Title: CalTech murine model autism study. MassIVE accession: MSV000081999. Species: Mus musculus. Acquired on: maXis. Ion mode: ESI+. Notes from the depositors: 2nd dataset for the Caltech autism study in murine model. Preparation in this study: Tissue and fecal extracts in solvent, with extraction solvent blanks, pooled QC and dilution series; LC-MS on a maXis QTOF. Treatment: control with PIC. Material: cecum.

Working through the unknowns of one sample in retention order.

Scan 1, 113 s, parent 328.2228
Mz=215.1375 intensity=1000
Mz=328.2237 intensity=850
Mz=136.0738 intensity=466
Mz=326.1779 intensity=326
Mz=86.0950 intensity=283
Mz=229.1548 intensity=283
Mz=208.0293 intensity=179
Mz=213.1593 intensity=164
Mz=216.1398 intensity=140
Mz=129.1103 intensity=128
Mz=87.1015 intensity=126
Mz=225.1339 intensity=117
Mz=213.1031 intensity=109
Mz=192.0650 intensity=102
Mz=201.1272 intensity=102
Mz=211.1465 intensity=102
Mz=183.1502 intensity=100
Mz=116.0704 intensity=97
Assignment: Ion C16H30N3O4+, likely [M+H]+ of C16H29N3O4; structure open. (p = 0.82).
Structure candidates for C16H29N3O4 [M+H]+, most likely first: Ile-Val-Pro, CCC(C)C(N)C(=O)NC(C(=O)N1CCCC1C(=O)O)C(C)C, p=0.19; Ile-Pro-Val, CCC(C)C(N)C(=O)N1CCCC1C(=O)NC(C(=O)O)C(C)C, p=0.05; Leu-Val-Pro, CC(C)CC(N)C(=O)NC(C(=O)N1CCCC1C(=O)O)C(C)C, p=0.04; Leu-Pro-Val, CC(C)CC(N)C(=O)N1CCCC1C(=O)NC(C(=O)O)C(C)C, p=0.03; none of these, p=0.69

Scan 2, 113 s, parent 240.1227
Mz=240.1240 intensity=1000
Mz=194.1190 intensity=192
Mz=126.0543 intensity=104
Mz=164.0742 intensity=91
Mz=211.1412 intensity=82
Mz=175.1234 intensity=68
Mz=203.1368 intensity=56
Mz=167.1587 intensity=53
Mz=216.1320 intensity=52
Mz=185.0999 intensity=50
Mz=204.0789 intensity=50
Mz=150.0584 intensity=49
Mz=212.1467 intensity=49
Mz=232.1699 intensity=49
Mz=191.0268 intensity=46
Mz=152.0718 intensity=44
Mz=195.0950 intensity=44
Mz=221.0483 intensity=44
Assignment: Ion formula probably C12H18NO4+.

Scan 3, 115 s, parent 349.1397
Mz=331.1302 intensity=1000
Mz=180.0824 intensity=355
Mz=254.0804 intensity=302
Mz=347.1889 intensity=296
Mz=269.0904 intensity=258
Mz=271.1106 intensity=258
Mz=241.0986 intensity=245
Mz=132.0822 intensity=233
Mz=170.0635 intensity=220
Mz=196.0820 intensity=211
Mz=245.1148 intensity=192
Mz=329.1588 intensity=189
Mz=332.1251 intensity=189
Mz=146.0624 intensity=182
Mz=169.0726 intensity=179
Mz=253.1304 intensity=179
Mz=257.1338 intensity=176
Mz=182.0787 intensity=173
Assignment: Losses from the precursor: H2O to 331.1302, C8H13NO5 to 146.0624. Formula: undetermined. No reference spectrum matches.

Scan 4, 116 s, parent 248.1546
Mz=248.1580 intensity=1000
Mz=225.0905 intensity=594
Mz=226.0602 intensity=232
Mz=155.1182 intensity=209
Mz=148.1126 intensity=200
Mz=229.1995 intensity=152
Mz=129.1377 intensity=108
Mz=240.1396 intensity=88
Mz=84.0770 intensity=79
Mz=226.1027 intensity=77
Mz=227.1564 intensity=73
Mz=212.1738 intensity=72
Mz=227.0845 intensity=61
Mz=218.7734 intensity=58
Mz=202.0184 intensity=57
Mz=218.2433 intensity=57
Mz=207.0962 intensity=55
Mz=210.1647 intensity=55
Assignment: By mass alone: 129.1377 C7H17N2+. Formula: undetermined. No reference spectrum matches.

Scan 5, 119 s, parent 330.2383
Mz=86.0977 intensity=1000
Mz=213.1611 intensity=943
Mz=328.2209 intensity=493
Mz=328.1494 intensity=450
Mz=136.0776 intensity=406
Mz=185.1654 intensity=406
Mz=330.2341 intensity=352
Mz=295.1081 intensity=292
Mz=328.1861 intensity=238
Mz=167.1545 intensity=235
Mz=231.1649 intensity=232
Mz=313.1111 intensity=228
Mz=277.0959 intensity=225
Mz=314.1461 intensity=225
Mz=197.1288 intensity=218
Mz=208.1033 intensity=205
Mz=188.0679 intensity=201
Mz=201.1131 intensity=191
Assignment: Ion formula probably C16H32N3O4+.

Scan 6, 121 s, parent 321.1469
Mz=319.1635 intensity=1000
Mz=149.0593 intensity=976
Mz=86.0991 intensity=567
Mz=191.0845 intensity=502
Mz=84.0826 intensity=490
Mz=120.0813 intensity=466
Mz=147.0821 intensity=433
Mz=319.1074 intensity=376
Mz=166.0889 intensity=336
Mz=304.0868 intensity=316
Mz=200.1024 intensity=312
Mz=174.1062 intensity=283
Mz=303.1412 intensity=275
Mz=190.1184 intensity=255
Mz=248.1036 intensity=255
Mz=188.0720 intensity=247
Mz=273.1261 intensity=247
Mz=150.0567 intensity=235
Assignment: By mass alone: 120.0813 C8H10N+. Formula: undetermined. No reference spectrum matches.

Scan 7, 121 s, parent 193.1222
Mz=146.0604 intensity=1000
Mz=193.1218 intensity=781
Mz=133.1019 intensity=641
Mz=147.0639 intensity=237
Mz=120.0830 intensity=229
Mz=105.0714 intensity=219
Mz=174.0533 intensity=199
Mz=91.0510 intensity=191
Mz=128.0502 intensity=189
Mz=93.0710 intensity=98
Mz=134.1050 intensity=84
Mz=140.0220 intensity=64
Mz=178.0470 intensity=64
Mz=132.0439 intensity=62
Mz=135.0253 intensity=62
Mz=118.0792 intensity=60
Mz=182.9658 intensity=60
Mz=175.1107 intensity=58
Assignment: Losses from the precursor: C2H4O2 to 133.1019. Ion C12H17O2+, likely [M+H]+ of C12H16O2; structure open. Some main peaks are unassigned, so the spectrum may be mixed.

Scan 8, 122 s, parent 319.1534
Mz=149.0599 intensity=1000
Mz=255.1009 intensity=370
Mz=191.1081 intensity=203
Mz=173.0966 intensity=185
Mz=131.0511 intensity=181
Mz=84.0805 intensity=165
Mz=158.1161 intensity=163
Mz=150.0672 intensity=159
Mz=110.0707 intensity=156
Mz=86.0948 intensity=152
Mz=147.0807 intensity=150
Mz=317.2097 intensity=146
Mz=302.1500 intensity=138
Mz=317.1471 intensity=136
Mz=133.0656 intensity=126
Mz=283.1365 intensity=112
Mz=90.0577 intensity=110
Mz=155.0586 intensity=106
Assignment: Losses from the precursor: C6H10O4 to 173.0966. By mass alone: 84.0805 C5H10N+. Formula: undetermined. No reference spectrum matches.

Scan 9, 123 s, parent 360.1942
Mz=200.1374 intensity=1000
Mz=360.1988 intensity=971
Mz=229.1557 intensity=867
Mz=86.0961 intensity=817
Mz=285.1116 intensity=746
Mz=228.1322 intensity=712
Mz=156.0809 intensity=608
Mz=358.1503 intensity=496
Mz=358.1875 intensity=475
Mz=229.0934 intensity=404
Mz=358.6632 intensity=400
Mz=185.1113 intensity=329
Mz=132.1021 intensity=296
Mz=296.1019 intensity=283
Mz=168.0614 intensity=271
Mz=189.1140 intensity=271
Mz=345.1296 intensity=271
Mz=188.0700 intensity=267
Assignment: By mass alone: 156.0809 C11H10N+, 86.0961 C5H12N+. Formula: undetermined. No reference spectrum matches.

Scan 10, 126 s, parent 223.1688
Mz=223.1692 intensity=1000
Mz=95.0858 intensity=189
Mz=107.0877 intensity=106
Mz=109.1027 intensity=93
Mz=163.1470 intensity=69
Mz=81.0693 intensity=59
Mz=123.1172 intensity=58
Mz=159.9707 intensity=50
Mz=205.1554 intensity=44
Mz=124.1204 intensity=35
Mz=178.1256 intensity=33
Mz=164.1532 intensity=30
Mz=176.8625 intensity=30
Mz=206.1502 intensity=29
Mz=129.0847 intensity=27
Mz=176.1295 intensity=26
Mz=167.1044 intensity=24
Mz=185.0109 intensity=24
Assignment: Losses from the precursor: C2H4O2 to 163.1470. Composition C14H23O2+; not identified further.

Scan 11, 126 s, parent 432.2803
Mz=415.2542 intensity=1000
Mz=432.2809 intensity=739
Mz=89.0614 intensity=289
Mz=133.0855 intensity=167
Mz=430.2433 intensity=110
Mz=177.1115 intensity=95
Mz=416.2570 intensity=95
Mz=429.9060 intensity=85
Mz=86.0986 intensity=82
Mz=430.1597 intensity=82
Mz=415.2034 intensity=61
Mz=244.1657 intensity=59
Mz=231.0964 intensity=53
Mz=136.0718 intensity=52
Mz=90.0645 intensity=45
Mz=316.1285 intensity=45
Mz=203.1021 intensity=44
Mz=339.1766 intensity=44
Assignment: Losses from the precursor: NH3 to 415.2542. [M+NH4]+ of C18H38O10, probably Nonaethylene glycol, OCCOCCOCCOCCOCCOCCOCCOCCOCCO. This scan alone may not settle the call. (p = 0.73).
Structure candidates for C18H38O10 [M+NH4]+, most likely first: Nonaethylene glycol, OCCOCCOCCOCCOCCOCCOCCOCCOCCO, p=0.73; none of these, p=0.27

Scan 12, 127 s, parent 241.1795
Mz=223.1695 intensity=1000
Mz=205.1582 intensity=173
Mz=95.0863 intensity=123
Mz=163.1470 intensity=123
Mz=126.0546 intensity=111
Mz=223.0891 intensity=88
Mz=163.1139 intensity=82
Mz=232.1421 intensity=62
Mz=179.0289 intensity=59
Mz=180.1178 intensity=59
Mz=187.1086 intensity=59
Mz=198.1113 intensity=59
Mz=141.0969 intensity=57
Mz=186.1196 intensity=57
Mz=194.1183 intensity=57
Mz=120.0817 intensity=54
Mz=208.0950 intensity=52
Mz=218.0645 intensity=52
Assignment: Losses from the precursor: H2O to 223.1695, 2 H2O to 205.1582. Fragments: 223.1695 C14H23O2+, 205.1582 C14H21O+, 163.1470 C12H19+, 95.0863 C7H11+. Ion C14H25O3+, likely [M+H]+ of C14H24O3; structure open. (p = 0.82)

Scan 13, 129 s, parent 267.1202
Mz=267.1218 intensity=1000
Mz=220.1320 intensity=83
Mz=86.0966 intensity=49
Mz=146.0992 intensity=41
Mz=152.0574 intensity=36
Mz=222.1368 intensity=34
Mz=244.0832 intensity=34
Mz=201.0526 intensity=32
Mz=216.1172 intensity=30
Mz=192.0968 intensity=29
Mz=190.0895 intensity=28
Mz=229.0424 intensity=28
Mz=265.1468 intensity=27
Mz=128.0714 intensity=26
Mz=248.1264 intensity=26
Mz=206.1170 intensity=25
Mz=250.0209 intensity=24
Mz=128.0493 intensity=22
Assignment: By mass alone: 128.0714 C6H10NO2+, 128.0493 C9H6N+, 86.0966 C5H12N+. Formula: undetermined. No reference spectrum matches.

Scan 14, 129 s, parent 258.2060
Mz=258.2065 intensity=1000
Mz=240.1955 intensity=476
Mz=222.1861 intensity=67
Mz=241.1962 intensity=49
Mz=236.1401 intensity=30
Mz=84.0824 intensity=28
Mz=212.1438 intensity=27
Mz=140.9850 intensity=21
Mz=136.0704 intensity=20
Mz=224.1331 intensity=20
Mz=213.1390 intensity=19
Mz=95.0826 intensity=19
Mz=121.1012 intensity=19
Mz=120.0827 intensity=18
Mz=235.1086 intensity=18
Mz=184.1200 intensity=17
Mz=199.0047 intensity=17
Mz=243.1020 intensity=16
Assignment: Losses from the precursor: H2O to 240.1955, 2 H2O to 222.1861. Ion C14H28NO3+, likely [M+H]+ of C14H27NO3; structure open. (p = 0.88)

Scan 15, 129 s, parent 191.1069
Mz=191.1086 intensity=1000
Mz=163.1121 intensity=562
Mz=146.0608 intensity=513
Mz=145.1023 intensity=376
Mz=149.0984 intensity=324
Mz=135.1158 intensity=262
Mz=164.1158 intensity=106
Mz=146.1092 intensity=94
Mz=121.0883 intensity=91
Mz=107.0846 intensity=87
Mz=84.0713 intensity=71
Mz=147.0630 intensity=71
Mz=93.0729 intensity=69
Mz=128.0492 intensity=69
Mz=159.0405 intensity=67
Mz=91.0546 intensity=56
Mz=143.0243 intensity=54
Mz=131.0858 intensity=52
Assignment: Losses from the precursor: CO to 163.1121, CH2O2 to 145.1023. By mass alone: 145.1023 C11H13+, 131.0858 C10H11+, 91.0546 C7H7+. Formula: undetermined. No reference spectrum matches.

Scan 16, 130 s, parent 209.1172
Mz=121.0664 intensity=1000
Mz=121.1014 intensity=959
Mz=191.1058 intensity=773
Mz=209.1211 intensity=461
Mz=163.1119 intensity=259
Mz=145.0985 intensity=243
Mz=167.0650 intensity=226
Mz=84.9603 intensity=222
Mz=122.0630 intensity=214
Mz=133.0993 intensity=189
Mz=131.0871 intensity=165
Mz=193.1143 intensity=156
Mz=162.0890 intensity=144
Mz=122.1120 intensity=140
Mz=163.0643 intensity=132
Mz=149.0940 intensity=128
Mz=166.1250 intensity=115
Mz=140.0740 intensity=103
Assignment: Losses from the precursor: H2O to 191.1058, CH2O2 to 163.1119. Ion C12H17O3+, likely [M+H]+ of C12H16O3; structure open. Some main peaks are unassigned, so the spectrum may be mixed.

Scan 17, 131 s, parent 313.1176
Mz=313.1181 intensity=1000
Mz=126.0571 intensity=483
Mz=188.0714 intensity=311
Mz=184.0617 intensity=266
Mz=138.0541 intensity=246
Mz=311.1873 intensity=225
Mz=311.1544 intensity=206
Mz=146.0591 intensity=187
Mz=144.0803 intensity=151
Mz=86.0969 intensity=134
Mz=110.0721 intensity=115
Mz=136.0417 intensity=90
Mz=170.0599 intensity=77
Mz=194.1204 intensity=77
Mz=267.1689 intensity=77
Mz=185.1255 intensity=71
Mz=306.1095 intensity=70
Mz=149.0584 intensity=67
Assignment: Fragments: 188.0714 C11H10NO2+, 184.0617 C8H10NO4+, 170.0599 C11H8NO+, 146.0591 C9H8NO+, 144.0803 C10H10N+, 138.0541 C7H8NO2+. Ion formula probably C17H17N2O4+.

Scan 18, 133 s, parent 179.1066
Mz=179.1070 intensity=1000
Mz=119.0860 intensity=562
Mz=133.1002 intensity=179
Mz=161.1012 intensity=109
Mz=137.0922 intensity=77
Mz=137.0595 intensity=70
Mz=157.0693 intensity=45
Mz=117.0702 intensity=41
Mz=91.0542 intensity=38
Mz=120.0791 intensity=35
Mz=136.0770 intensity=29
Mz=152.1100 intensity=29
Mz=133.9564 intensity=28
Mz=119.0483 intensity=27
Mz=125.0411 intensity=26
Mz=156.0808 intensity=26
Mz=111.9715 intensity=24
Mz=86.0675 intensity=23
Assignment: Losses from the precursor: C3H6 to 137.0595, CH2O2 to 133.1002, C2H4O2 to 119.0860. Ion formula probably C11H15O2+. May be an in-source fragment. (p = 0.90)

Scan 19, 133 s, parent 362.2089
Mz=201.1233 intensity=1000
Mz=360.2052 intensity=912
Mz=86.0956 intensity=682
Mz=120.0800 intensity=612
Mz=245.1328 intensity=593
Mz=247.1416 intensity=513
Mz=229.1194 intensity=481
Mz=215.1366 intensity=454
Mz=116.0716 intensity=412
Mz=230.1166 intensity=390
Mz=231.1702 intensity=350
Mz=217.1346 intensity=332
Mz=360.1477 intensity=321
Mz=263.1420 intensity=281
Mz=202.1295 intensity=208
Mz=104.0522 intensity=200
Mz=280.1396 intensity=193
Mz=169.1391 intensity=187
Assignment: By mass alone: 116.0716 C5H10NO2+, 86.0956 C5H12N+. Formula: undetermined. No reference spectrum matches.

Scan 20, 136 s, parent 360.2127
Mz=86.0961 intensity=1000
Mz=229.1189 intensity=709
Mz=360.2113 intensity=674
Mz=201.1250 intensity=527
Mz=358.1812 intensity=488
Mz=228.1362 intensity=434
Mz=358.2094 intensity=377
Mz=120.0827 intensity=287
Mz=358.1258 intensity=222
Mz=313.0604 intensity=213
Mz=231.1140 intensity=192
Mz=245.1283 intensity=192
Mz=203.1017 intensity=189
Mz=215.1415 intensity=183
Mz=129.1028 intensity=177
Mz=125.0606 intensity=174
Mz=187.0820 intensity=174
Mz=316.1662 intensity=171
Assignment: Ion C16H30N3O6+, likely [M+H]+ of C16H29N3O6; structure open. This scan alone may not settle the call. (p = 0.74).
Structure candidates for C16H29N3O6 [M+H]+, most likely first: Leu-Asp-Leu, CC(C)CC(N)C(=O)NC(CC(=O)O)C(=O)NC(CC(C)C)C(=O)O, p=0.11; Asp-Ile-Leu, CCC(C)C(NC(=O)C(N)CC(=O)O)C(=O)NC(CC(C)C)C(=O)O, p=0.07; Ile-Asp-Ile, CCC(C)C(N)C(=O)NC(CC(=O)O)C(=O)NC(C(=O)O)C(C)CC, p=0.06; Asp-Ile-Ile, CCC(C)C(NC(=O)C(NC(=O)C(N)CC(=O)O)C(C)CC)C(=O)O, p=0.06; Ile-Asp-Leu, CCC(C)C(N)C(=O)NC(CC(=O)O)C(=O)NC(CC(C)C)C(=O)O, p=0.06; none of these, p=0.64

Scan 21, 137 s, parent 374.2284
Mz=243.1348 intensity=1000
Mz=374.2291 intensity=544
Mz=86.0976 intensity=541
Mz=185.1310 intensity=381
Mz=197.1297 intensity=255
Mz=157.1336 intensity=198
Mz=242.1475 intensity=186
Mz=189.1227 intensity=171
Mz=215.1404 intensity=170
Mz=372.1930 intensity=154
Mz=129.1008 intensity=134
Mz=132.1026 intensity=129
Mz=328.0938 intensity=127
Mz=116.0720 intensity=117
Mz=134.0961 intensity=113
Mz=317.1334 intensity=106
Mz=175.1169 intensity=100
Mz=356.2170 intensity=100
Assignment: Ion formula probably C17H32N3O6+. (p = 0.83).
Structure candidates for C17H31N3O6 [M+H]+, most likely first: Glu-Ile-Leu, CCC(C)C(NC(=O)C(N)CCC(=O)O)C(=O)NC(CC(C)C)C(=O)O, p=0.08; Leu-Glu-Ile, CCC(C)C(NC(=O)C(CCC(=O)O)NC(=O)C(N)CC(C)C)C(=O)O, p=0.08; Glu-Leu-Ile, CCC(C)C(NC(=O)C(CC(C)C)NC(=O)C(N)CCC(=O)O)C(=O)O, p=0.07; Leu-Glu-Leu, CC(C)CC(N)C(=O)NC(CCC(=O)O)C(=O)NC(CC(C)C)C(=O)O, p=0.06; none of these, p=0.71

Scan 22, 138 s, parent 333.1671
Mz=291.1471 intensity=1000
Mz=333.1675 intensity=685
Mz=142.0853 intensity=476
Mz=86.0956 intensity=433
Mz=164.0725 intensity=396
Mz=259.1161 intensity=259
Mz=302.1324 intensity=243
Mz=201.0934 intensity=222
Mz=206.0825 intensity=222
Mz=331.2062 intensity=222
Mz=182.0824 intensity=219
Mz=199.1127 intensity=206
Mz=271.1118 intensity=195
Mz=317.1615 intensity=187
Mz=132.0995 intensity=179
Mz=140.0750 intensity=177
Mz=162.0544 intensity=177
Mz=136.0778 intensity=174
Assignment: By mass alone: 86.0956 C5H12N+. Formula: undetermined. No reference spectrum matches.

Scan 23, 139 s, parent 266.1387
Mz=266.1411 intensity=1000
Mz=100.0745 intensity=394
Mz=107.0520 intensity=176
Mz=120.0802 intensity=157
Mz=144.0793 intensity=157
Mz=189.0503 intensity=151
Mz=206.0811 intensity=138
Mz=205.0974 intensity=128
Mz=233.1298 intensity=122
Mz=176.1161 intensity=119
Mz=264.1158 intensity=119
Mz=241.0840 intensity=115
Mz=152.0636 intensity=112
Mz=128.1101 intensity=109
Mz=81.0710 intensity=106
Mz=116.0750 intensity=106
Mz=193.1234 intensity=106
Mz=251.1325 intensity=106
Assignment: Losses from the precursor: C6H10O4 to 120.0802. By mass alone: 81.0710 C6H9+. Formula: undetermined. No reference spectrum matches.

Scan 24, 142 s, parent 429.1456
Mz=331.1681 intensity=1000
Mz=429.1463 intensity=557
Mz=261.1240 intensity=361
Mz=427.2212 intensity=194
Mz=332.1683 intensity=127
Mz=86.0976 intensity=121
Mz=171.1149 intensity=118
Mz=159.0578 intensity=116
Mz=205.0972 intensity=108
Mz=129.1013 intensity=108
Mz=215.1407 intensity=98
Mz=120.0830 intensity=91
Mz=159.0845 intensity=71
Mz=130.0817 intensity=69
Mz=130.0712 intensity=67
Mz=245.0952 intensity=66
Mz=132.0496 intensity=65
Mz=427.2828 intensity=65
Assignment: Losses from the precursor: H3PO4 to 331.1681. By mass alone: 86.0976 C5H12N+. Formula: undetermined. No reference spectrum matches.

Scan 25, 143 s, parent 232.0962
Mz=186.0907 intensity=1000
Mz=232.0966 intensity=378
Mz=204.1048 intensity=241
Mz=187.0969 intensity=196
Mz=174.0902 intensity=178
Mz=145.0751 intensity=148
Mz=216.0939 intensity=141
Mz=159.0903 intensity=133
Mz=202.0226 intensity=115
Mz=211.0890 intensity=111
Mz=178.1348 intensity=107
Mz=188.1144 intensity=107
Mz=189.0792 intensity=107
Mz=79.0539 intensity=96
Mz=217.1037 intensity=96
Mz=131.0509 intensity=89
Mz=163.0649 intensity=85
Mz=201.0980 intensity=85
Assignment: Losses from the precursor: CH2O2 to 186.0907. Ion C13H14NO3+, likely [M+H]+ of C13H13NO3; structure open.
